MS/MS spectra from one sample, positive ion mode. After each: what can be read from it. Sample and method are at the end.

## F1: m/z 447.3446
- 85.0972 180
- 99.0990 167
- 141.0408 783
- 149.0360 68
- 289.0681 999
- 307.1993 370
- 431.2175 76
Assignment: Best ion formula, uncertain: C28H47O4+. This scan alone may not settle the call. Some main peaks are unassigned, so the spectrum may be mixed. It comes off at 59.8 min.

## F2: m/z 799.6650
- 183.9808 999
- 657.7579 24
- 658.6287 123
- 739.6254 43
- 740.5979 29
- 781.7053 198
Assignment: Best ion formula, uncertain: C46H92N2O6P+. This scan alone may not settle the call. It comes off at 60.0 min.

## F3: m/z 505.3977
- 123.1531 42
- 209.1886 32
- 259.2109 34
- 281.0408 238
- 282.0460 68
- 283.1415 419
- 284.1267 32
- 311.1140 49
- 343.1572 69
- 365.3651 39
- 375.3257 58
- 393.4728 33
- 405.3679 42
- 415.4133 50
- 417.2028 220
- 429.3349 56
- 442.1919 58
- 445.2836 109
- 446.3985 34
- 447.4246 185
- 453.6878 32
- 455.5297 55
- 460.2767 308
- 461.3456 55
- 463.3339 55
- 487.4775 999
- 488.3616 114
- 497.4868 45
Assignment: Reads as siloxane background ion. This scan alone may not settle the call. Estimated probability 0.93. It comes off at 60.0 min.

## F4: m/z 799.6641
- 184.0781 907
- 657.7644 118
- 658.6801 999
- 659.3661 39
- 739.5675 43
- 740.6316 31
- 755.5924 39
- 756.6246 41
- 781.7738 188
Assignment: Ion formula C46H92N2O6P+; adduct and structure open. This scan alone may not settle the call. Some main peaks are unassigned, so the spectrum may be mixed. It comes off at 59.0 min.

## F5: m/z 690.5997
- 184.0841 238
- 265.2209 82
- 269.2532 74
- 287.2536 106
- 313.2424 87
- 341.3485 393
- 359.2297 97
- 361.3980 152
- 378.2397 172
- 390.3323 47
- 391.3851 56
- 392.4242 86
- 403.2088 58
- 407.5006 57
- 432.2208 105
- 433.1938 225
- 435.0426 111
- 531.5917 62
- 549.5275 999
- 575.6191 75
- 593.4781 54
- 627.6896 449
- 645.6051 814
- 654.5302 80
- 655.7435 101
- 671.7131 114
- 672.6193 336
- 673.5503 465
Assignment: Best ion formula, uncertain: C43H80NO5+. It comes off at 58.9 min.

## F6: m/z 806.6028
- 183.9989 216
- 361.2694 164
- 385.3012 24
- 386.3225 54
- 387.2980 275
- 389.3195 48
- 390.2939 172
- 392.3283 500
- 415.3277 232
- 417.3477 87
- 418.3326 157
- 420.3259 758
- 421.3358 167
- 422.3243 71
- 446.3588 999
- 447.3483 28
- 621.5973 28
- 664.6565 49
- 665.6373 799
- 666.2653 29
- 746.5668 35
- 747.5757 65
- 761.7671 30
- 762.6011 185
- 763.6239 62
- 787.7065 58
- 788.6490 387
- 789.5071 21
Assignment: Best ion formula, uncertain: C47H85NO7P+. This scan alone may not settle the call. It comes off at 59.3 min.

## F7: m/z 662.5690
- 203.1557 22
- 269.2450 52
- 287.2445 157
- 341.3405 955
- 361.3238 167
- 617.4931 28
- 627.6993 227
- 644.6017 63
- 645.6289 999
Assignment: Best ion formula, uncertain: C41H76NO5+. This scan alone may not settle the call. Some main peaks are unassigned, so the spectrum may be mixed. It comes off at 59.3 min.

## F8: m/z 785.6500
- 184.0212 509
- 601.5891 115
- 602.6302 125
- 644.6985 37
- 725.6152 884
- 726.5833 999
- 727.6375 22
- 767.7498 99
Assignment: Best ion formula, uncertain: C45H90N2O6P+. This scan alone may not settle the call. It comes off at 59.5 min.

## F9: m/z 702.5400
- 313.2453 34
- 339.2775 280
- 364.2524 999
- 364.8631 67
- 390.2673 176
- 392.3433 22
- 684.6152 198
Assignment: Best ion formula, uncertain: C39H77NO7P+. Class: Glycerophospholipids. This scan alone may not settle the call. Estimated probability 0.82. It comes off at 59.5 min.

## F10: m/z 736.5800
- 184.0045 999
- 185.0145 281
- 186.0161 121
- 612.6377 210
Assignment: Best ion formula, uncertain: C40H83NO8P+. This scan alone may not settle the call. It comes off at 59.4 min.

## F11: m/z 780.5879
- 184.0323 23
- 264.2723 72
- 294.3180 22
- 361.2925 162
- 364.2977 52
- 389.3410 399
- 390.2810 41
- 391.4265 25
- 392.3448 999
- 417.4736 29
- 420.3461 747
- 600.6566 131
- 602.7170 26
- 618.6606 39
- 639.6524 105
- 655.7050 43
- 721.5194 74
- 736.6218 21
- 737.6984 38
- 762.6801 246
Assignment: Best ion formula, uncertain: C45H83NO7P+. This scan alone may not settle the call. It comes off at 60.8 min.

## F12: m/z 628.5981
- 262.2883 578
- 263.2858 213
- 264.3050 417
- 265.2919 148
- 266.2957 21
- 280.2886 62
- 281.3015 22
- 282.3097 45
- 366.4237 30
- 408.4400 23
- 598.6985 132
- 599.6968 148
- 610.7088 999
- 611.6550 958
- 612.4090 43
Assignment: Ion formula C42H78NO2+; adduct and structure open. This scan alone may not settle the call. Some main peaks are unassigned, so the spectrum may be mixed. It comes off at 59.7 min.

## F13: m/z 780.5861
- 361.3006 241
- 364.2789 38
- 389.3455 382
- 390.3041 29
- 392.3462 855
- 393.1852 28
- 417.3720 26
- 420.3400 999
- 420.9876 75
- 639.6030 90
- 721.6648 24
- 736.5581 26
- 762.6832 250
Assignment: Best ion formula, uncertain: C45H83NO7P+. This scan alone may not settle the call. It comes off at 59.7 min.

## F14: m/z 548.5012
- 100.1115 87
- 107.0488 999 (C7H7O+)
- 135.0502 60
- 149.0590 543 (C9H9O2+)
- 163.1105 81 (C11H15O+)
- 172.0467 60
- 194.2224 63
- 229.7638 70
- 311.1817 68
- 356.9397 66
Assignment: [M+NH4]+ of C35H62O3; probably Irganox 1076, CCCCCCCCCCCCCCCCCCOC(=O)CCc1cc(C(C)(C)C)c(O)c(C(C)(C)C)c1 or a near isomer. Class: Fatty Acyls. Estimated probability 0.86. It comes off at 59.3 min.
Possible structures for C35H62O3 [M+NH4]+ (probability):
- Irganox 1076, CCCCCCCCCCCCCCCCCCOC(=O)CCc1cc(C(C)(C)C)c(O)c(C(C)(C)C)c1 (0.38)
- none of these (0.62)

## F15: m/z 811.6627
- 184.0755 749 (C12H10NO+)
- 627.6487 160
- 628.6362 126 (C43H82NO+)
- 751.6423 999 (C45H88N2O4P+)
- 752.6130 761 (C44H85N2O5P+•)
- 753.4773 30
- 793.7355 157
Assignment: Probably SM 42:3;O2, C47H91N2O6P, as [M+H]+. Estimated probability 0.81. It comes off at 59.7 min.

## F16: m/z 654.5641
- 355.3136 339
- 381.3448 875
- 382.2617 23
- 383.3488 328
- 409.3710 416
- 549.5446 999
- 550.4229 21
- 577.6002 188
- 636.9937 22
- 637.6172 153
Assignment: Ion formula C39H76NO6+; adduct and structure open. This scan alone may not settle the call. It comes off at 60.8 min.

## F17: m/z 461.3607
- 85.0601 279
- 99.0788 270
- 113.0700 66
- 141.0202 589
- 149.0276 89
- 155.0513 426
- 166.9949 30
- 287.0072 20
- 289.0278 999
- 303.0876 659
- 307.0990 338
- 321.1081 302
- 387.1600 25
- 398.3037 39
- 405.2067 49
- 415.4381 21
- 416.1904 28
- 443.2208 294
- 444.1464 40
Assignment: Ion formula C29H49O4+; adduct and structure open. This scan alone may not settle the call. Some main peaks are unassigned, so the spectrum may be mixed. It comes off at 60.0 min.

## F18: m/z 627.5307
- 91.0540 200 (C7H7+)
- 93.0696 148 (C7H9+)
- 95.0853 475 (C7H11+)
- 97.1009 205 (C7H13+)
- 105.0696 284 (C8H9+)
- 109.1008 300 (C8H13+)
- 117.0695 132 (C9H9+)
- 119.0851 245 (C9H11+)
- 121.1008 131 (C9H13+)
- 123.1165 173 (C9H15+)
- 131.0850 210 (C10H11+)
- 133.1006 225 (C10H13+)
- 145.1006 140 (C11H13+)
- 147.1163 133 (C11H15+)
- 157.1005 133 (C12H13+)
- 161.0953 107 (C11H13O+)
- 161.1317 107 (C12H17+)
- 171.1160 120 (C13H15+)
- 185.1314 109 (C14H17+)
- 189.1630 136 (C14H21+)
- 203.1785 204 (C15H23+)
- 243.2097 103 (C18H27+)
- 269.2253 378 (C20H29+)
- 283.2623 128 (C18H35O2+)
- 287.2358 389 (C20H31O+)
- 341.3035 999 (C21H41O3+)
- 395.3140 100 (C24H43O4+)
- 627.5309 879 (C41H71O4+ (precursor))
Assignment: Best ion formula, uncertain: C41H71O4+. It comes off at 58.9 min.

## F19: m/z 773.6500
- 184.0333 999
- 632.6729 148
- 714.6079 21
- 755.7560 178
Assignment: Best ion formula, uncertain: C44H90N2O6P+. This scan alone may not settle the call. Some main peaks are unassigned, so the spectrum may be mixed. It comes off at 60.1 min.

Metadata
Organism: Mus musculus
MS platform: LTQ Orbitrap Velos
Time: 4 days
Method: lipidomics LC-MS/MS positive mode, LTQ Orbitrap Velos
Material: lung
Project: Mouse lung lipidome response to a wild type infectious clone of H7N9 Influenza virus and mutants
